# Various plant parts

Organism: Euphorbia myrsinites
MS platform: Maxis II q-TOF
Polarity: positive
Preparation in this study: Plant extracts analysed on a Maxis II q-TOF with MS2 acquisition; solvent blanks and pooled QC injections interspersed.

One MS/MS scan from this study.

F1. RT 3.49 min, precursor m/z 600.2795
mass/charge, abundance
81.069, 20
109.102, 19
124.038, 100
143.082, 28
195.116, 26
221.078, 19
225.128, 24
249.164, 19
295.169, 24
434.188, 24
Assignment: Formula candidates: C27H47NNaO10S+ (score 0.14, explains 95%). By mass alone: 81.069 C6H9+.
